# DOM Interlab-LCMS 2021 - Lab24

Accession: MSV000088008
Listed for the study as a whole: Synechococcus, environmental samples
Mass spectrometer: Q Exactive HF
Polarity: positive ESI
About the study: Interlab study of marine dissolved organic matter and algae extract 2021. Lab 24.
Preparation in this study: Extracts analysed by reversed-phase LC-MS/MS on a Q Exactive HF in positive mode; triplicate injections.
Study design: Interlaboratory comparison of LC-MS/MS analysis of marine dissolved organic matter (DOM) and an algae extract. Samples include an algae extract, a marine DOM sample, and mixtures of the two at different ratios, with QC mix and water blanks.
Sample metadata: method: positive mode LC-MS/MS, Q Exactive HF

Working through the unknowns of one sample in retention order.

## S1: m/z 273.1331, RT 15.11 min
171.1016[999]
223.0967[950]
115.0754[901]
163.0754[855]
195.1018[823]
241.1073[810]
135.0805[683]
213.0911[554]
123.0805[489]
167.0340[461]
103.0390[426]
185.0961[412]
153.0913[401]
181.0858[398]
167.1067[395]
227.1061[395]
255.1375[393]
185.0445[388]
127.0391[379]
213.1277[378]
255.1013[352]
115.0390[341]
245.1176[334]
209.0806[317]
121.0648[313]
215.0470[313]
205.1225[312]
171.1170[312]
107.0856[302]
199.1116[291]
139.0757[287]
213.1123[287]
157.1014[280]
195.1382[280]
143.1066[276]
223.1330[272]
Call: Likely formula C13H20O6 ([M+H]+, ion C13H21O6+).
Peaks: 241.1073: C12H17O5+ loss of CH4O; 223.0967: C12H15O4+ loss of CH6O2; 213.1123: C11H17O4+ loss of C2H4O2; 209.0806: C11H13O4+ loss of C2H8O2; 195.1382: C12H19O2+ loss of CH2O4; 195.1018: C11H15O3+ loss of C2H6O3; 185.0445: C8H9O5+ loss of C5H12O; 181.0858: C10H13O3+ loss of C3H8O3; 171.1016: C9H15O3+; 167.1067: C10H15O2+; 163.0754: C10H11O2+; 157.1014: C12H13+; 153.0913: C9H13O2+; 143.1066: C8H15O2+; 139.0757: C8H11O2+; 135.0805: C9H11O+; 127.0391: C6H7O3+; 123.0805: C8H11O+; 121.0648: C8H9O+; 115.0754: C6H11O2+; 115.0390: C5H7O3+; 107.0856: C8H11+; 103.0390: C4H7O3+

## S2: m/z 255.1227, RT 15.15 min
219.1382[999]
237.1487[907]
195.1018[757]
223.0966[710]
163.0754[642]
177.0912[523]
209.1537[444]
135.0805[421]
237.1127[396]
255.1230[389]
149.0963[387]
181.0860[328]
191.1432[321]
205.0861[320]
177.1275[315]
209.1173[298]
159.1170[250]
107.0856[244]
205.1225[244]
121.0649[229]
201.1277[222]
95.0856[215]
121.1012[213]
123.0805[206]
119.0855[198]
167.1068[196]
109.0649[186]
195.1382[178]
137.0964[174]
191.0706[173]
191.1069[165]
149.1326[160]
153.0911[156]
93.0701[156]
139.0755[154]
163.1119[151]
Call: Likely formula C13H18O5 ([M+H]+, ion C13H19O5+).
Peaks: 255.1230: C13H19O5+ precursor; 237.1127: C13H17O4+ loss of H2O; 223.0966: C12H15O4+ loss of CH4O; 209.1173: C12H17O3+ loss of CH2O2; 205.0861: C12H13O3+ loss of CH6O2; 195.1018: C11H15O3+ loss of C2H4O2; 191.1069: C12H15O2+ loss of CH2O2 + H2O; 191.0706: C11H11O3+ loss of C2H8O2; 181.0860: C10H13O3+ loss of C3H6O2; 177.1275: C12H17O+ loss of CH2O4; 177.0912: C11H13O2+ loss of C2H6O3; 167.1068: C10H15O2+ loss of C3H4O3; 163.1119: C11H15O+ loss of C2H4O4; 163.0754: C10H11O2+ loss of C3H8O3; 159.1170: C12H15+ loss of CH4O5; 153.0911: C9H13O2+; 149.1326: C11H17+; 149.0963: C10H13O+; 139.0755: C8H11O2+; 137.0964: C9H13O+; 135.0805: C9H11O+; 123.0805: C8H11O+; 121.1012: C9H13+; 121.0649: C8H9O+; 119.0855: C9H11+; 109.0649: C7H9O+; 107.0856: C8H11+; 95.0856: C7H11+; 93.0701: C7H9+

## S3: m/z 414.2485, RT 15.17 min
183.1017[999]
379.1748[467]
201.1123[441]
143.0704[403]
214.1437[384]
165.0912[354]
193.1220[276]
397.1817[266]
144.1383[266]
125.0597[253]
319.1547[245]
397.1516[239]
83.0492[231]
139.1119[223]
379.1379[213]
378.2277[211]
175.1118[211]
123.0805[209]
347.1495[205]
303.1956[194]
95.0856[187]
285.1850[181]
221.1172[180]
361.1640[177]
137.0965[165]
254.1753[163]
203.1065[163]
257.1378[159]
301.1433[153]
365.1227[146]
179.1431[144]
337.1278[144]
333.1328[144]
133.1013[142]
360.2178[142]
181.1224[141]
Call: Likely formula C21H35NO7 ([M+H]+, ion C21H36NO7+).
Peaks: 378.2277: C21H32NO5+ loss of 2 H2O; 360.2178: C21H30NO4+ loss of 3 H2O; 319.1547: C18H23O5+ loss of C3H13NO2; 303.1956: C19H27O3+; 301.1433: C18H21O4+; 285.1850: C19H25O2+; 257.1378: C13H21O5+; 254.1753: C14H24NO3+; 221.1172: C13H17O3+; 214.1437: C11H20NO3+; 203.1065: C13H15O2+; 201.1123: C10H17O4+; 193.1220: C12H17O2+; 183.1017: C10H15O3+; 181.1224: C11H17O2+; 179.1431: C12H19O+; 175.1118: C12H15O+; 165.0912: C10H13O2+; 144.1383: C8H18NO+; 143.0704: C7H11O3+; 139.1119: C9H15O+; 137.0965: C9H13O+; 133.1013: C10H13+; 125.0597: C7H9O2+; 123.0805: C8H11O+; 95.0856: C7H11+; 83.0492: C5H7O+

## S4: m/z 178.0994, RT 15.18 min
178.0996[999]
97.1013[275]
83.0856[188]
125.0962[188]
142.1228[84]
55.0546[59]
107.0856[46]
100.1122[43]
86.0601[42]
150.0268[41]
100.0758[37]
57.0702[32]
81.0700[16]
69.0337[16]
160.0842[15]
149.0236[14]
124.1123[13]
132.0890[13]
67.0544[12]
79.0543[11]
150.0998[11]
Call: [M+H]+ of C8H16ClNO; best candidate, uncertain: 8-chlorooctanamide, NC(=O)CCCCCCCCl.
Candidates for C8H16ClNO [M+H]+, with the chance of each: 8-chlorooctanamide, NC(=O)CCCCCCCCl 0.62; something else 0.38
Peaks: 178.0996: C8H17ClNO+ precursor; 142.1228: C8H16NO+ loss of HCl; 124.1123: C8H14N+ loss of H3ClO; 100.1122: C6H14N+ loss of C2H3ClO; 100.0758: C5H10NO+ loss of C3H7Cl; 97.1013: C7H13+ loss of CH4ClNO; 86.0601: C4H8NO+ loss of C4H9Cl; 83.0856: C6H11+ loss of C2H6ClNO; 81.0700: C6H9+ loss of C2H8ClNO; 79.0543: C6H7+ loss of C2H10ClNO; 69.0337: C4H5O+; 67.0544: C5H7+; 57.0702: C4H9+; 55.0546: C4H7+

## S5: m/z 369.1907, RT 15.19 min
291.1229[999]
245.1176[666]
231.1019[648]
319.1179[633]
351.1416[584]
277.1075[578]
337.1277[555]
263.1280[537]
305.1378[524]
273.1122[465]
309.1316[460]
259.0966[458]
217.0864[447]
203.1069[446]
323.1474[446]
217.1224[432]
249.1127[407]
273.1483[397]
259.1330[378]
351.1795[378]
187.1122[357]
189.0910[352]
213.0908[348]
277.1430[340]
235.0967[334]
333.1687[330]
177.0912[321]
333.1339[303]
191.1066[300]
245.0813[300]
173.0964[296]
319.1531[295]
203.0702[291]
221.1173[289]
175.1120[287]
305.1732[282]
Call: Likely formula C19H28O7 ([M+H]+, ion C19H29O7+).
Peaks: 351.1795: C19H27O6+ loss of H2O; 305.1378: C17H21O5+ loss of C2H8O2; 291.1229: C16H19O5+ loss of C3H10O2; 277.1430: C16H21O4+ loss of C3H8O3; 273.1483: C17H21O3+ loss of C2H8O4; 273.1122: C16H17O4+ loss of C3H12O3; 263.1280: C15H19O4+; 259.1330: C16H19O3+; 249.1127: C14H17O4+; 235.0967: C13H15O4+; 221.1173: C13H17O3+; 217.1224: C14H17O2+; 203.1069: C13H15O2+; 191.1066: C12H15O2+; 189.0910: C12H13O2+; 187.1122: C13H15O+; 177.0912: C11H13O2+; 175.1120: C12H15O+; 173.0964: C12H13O+

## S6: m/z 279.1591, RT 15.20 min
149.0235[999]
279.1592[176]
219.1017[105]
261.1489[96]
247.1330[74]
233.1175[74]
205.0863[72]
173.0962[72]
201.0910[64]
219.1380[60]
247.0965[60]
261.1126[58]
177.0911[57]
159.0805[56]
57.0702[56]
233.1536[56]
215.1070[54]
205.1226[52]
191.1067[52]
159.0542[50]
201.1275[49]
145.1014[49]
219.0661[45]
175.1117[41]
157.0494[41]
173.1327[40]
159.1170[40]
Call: Tentatively Dibutyl phthalate, CCCCOC(=O)c1ccccc1C(=O)OCCCC or a related isomer (C16H22O4, [M+H]+). Class: Benzene and substituted derivatives.
Candidates for C16H22O4 [M+H]+, with the chance of each: Dibutyl phthalate, CCCCOC(=O)c1ccccc1C(=O)OCCCC 0.61; Diisobutyl phthalate, CC(C)COC(=O)c1ccccc1C(=O)OCC(C)C 0.12; Octyl hydrogen phthalate, CCCCCCCCOC(=O)c1ccccc1C(=O)O 0.06; MEHP, CCCCC(CC)COC(=O)c1ccccc1C(=O)O 0.04; di-sec-butyl phthalate, CCC(C)OC(=O)c1ccccc1C(=O)OC(C)CC 0.04; something else 0.13
Peaks: 279.1592: C16H23O4+ precursor; 261.1489: C16H21O3+ loss of H2O; 247.1330: C15H19O3+ loss of CH4O; 233.1536: C15H21O2+ loss of CH2O2; 233.1175: C14H17O3+ loss of C2H6O; 219.1380: C14H19O2+ loss of C2H4O2; 219.1017: C13H15O3+ loss of C3H8O; 215.1070: C14H15O2+ loss of C2H8O2; 205.1226: C13H17O2+ loss of C3H6O2; 205.0863: C12H13O3+ loss of C4H10O; 201.1275: C14H17O+ loss of C2H6O3; 201.0910: C13H13O2+ loss of C3H10O2; 191.1067: C12H15O2+ loss of C4H8O2; 177.0911: C11H13O2+; 175.1117: C12H15O+; 173.1327: C13H17+; 173.0962: C12H13O+; 159.1170: C12H15+; 159.0805: C11H11O+; 157.0494: C7H9O4+; 149.0235: C8H5O3+; 145.1014: C11H13+; 57.0702: C4H9+

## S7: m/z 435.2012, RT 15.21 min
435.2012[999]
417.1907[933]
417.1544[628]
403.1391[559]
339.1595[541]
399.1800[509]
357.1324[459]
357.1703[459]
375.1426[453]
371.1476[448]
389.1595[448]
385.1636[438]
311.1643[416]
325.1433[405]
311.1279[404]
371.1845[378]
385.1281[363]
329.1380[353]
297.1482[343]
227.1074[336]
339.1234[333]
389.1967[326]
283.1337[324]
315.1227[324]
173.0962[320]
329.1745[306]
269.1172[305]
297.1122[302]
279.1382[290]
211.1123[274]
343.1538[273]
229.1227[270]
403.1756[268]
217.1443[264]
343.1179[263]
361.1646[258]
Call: Likely formula C23H30O8 ([M+H]+, ion C23H31O8+).
Peaks: 435.2012: C23H31O8+ precursor; 417.1907: C23H29O7+ loss of H2O; 403.1756: C22H27O7+ loss of CH4O; 399.1800: C23H27O6+ loss of 2 H2O; 389.1967: C22H29O6+ loss of CH2O2; 389.1595: C21H25O7+ loss of C2H6O; 371.1845: C22H27O5+ loss of CH2O2 + H2O; 361.1646: C20H25O6+ loss of C3H6O2; 357.1703: C21H25O5+ loss of C2H6O3; 343.1538: C20H23O5+ loss of C3H8O3; 339.1595: C21H23O4+ loss of C2H8O4; 339.1234: C20H19O5+ loss of C3H12O3; 329.1745: C20H25O4+; 329.1380: C19H21O5+; 325.1433: C20H21O4+; 315.1227: C18H19O5+; 311.1643: C20H23O3+; 297.1482: C19H21O3+; 283.1337: C18H19O3+; 269.1172: C17H17O3+; 229.1227: C15H17O2+; 227.1074: C15H15O2+; 217.1443: C11H21O4+; 211.1123: C15H15O+; 173.0962: C12H13O+

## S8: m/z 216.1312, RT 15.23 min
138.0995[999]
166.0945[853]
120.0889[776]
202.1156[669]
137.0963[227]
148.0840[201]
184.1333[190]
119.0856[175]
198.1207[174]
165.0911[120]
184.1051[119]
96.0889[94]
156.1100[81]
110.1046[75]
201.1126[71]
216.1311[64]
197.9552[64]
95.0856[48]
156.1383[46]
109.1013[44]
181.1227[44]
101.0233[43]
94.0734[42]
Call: Ion formula C11H19O4+; adduct and structure open. The selected precursor is its M+1 isotope peak.

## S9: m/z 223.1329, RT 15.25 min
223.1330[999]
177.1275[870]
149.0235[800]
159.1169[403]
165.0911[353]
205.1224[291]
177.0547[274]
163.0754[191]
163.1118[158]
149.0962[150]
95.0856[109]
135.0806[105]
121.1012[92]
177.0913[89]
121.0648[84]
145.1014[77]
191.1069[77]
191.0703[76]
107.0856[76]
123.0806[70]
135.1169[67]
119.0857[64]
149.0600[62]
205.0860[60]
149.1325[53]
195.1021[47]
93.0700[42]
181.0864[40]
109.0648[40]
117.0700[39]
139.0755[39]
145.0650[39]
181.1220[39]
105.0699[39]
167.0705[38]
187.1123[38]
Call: Likely formula C13H18O3 ([M+H]+, ion C13H19O3+).
Peaks: 223.1330: C13H19O3+ precursor; 205.1224: C13H17O2+ loss of H2O; 195.1021: C11H15O3+ loss of C2H4; 191.1069: C12H15O2+ loss of CH4O; 187.1123: C13H15O+ loss of 2 H2O; 181.1220: C11H17O2+ loss of C2H2O; 181.0864: C10H13O3+ loss of C3H6; 177.1275: C12H17O+ loss of CH2O2; 177.0913: C11H13O2+ loss of C2H6O; 167.0705: C9H11O3+ loss of C4H8; 165.0911: C10H13O2+ loss of C3H6O; 163.1118: C11H15O+ loss of C2H4O2; 163.0754: C10H11O2+ loss of C3H8O; 159.1169: C12H15+ loss of CH2O2 + H2O; 149.1325: C11H17+ loss of C2H2O3; 149.0962: C10H13O+ loss of C3H6O2; 149.0600: C9H9O2+ loss of C4H10O; 145.1014: C11H13+ loss of C2H6O3; 145.0650: C10H9O+ loss of C3H10O2; 139.0755: C8H11O2+ loss of C5H8O; 135.1169: C10H15+ loss of C3H4O3; 135.0806: C9H11O+ loss of C4H8O2; 123.0806: C8H11O+; 121.1012: C9H13+; 121.0648: C8H9O+; 119.0857: C9H11+; 117.0700: C9H9+; 109.0648: C7H9O+; 107.0856: C8H11+; 105.0699: C8H9+; 95.0856: C7H11+; 93.0700: C7H9+

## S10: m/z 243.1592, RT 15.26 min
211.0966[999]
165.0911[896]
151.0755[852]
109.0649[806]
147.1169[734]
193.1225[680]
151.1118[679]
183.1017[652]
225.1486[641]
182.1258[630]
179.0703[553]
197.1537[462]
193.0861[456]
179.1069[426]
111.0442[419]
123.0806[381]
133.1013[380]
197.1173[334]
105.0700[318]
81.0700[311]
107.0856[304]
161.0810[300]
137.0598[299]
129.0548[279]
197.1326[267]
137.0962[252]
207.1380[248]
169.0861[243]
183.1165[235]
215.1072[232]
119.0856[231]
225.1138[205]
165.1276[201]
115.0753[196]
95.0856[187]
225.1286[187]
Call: Likely formula C13H22O4 ([M+H]+, ion C13H23O4+).
Peaks: 225.1486: C13H21O3+ loss of H2O; 207.1380: C13H19O2+ loss of 2 H2O; 197.1537: C12H21O2+ loss of CH2O2; 197.1173: C11H17O3+ loss of C2H6O; 193.1225: C12H17O2+ loss of CH6O2; 183.1017: C10H15O3+ loss of C3H8O; 179.1069: C11H15O2+ loss of C2H8O2; 169.0861: C9H13O3+ loss of C4H10O; 165.1276: C11H17O+ loss of C2H6O3; 165.0911: C10H13O2+ loss of C3H10O2; 161.0810: C7H13O4+ loss of C6H10; 151.1118: C10H15O+ loss of C3H8O3; 147.1169: C11H15+ loss of C2H8O4; 137.0962: C9H13O+; 133.1013: C10H13+; 129.0548: C6H9O3+; 123.0806: C8H11O+; 119.0856: C9H11+; 115.0753: C6H11O2+; 111.0442: C6H7O2+; 109.0649: C7H9O+; 107.0856: C8H11+; 105.0700: C8H9+; 95.0856: C7H11+; 81.0700: C6H9+

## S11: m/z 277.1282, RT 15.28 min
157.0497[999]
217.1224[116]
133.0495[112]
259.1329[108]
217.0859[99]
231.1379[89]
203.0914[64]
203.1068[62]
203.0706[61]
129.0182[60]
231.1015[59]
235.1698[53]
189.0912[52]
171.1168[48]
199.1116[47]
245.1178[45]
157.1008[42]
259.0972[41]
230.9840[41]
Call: [M+H]+ of C12H20O7; best candidate, uncertain: Triethyl citrate, CCOC(=O)CC(O)(CC(=O)OCC)C(=O)OCC.
Candidates for C12H20O7 [M+H]+, with the chance of each: Triethyl citrate, CCOC(=O)CC(O)(CC(=O)OCC)C(=O)OCC 0.59; diethyl 3-hydroxy-3-(2-methoxyacetyl)pentanedioate, CCOC(=O)CC(O)(CC(=O)OCC)C(=O)COC 0.03; something else 0.38
Peaks: 203.0914: C9H15O5+ loss of C3H6O2; 157.0497: C7H9O4+; 133.0495: C5H9O4+; 129.0182: C5H5O4+

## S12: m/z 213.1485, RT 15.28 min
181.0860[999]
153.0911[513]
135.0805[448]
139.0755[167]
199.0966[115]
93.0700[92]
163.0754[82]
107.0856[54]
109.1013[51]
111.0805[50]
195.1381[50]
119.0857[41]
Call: Likely formula C12H20O3 ([M+H]+, ion C12H21O3+).
Peaks: 195.1381: C12H19O2+ loss of H2O; 153.0911: C9H13O2+ loss of C3H8O; 139.0755: C8H11O2+ loss of C4H10O; 135.0805: C9H11O+ loss of C3H10O2; 119.0857: C9H11+ loss of C3H10O3; 111.0805: C7H11O+; 109.1013: C8H13+; 107.0856: C8H11+; 93.0700: C7H9+

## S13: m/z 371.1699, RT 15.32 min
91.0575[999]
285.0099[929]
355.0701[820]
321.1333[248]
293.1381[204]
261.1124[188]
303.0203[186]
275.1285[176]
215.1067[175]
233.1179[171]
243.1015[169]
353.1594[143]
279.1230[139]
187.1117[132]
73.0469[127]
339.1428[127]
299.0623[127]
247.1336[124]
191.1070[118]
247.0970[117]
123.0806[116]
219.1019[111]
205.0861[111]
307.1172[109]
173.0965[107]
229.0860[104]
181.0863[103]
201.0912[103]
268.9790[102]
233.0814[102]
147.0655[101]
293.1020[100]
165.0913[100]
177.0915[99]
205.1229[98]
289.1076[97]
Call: Reads as siloxane background ion.

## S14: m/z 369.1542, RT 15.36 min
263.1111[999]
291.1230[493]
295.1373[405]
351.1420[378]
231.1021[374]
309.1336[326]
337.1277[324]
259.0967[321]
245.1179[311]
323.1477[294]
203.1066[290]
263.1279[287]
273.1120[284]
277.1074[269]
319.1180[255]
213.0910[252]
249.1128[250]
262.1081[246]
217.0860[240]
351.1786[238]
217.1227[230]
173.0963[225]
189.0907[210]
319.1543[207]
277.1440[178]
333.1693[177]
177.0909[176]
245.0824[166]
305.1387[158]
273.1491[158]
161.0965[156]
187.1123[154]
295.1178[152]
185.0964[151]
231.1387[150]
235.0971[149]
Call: Likely formula C18H24O8 ([M+H]+, ion C18H25O8+).
Peaks: 337.1277: C17H21O7+ loss of CH4O; 319.1180: C17H19O6+ loss of CH6O2; 309.1336: C16H21O6+ loss of C2H4O2; 305.1387: C17H21O5+ loss of CH2O2 + H2O; 295.1178: C15H19O6+ loss of C3H6O2; 291.1230: C16H19O5+ loss of C2H6O3; 277.1440: C16H21O4+ loss of C2H4O4; 277.1074: C15H17O5+ loss of C3H8O3; 273.1491: C17H21O3+ loss of CH4O5; 273.1120: C16H17O4+ loss of C2H8O4; 263.1279: C15H19O4+; 259.0967: C15H15O4+; 249.1128: C14H17O4+; 245.1179: C15H17O3+; 235.0971: C13H15O4+; 231.1387: C15H19O2+; 231.1021: C14H15O3+; 217.1227: C14H17O2+; 217.0860: C13H13O3+; 203.1066: C13H15O2+; 189.0907: C12H13O2+; 187.1123: C13H15O+; 185.0964: C13H13O+; 177.0909: C11H13O2+; 173.0963: C12H13O+; 161.0965: C11H13O+

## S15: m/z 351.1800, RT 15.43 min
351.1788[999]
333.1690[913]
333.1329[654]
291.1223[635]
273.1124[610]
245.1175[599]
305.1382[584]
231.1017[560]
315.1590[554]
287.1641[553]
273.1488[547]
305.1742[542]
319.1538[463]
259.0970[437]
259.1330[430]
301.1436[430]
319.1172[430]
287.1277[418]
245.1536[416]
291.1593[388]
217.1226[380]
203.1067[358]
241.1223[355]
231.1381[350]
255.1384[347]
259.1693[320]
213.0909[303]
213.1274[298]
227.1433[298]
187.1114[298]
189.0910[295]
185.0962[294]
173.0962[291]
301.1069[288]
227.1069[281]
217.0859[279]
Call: Likely formula C19H26O6 ([M+H]+, ion C19H27O6+).
Peaks: 351.1788: C19H27O6+ precursor; 333.1690: C19H25O5+ loss of H2O; 319.1538: C18H23O5+ loss of CH4O; 315.1590: C19H23O4+ loss of 2 H2O; 305.1742: C18H25O4+ loss of CH2O2; 305.1382: C17H21O5+ loss of C2H6O; 301.1436: C18H21O4+ loss of CH6O2; 291.1593: C17H23O4+ loss of C2H4O2; 291.1223: C16H19O5+ loss of C3H8O; 287.1641: C18H23O3+ loss of CH2O2 + H2O; 287.1277: C17H19O4+ loss of C2H8O2; 273.1488: C17H21O3+ loss of C2H6O3; 273.1124: C16H17O4+ loss of C3H10O2; 259.1693: C17H23O2+ loss of C2H4O4; 259.1330: C16H19O3+ loss of C3H8O3; 255.1384: C17H19O2+ loss of C2H8O4; 245.1536: C16H21O2+; 245.1175: C15H17O3+; 241.1223: C16H17O2+; 231.1381: C15H19O2+; 231.1017: C14H15O3+; 227.1433: C16H19O+; 217.1226: C14H17O2+; 217.0859: C13H13O3+; 213.1274: C15H17O+; 203.1067: C13H15O2+; 189.0910: C12H13O2+; 187.1114: C13H15O+; 185.0962: C13H13O+; 173.0962: C12H13O+
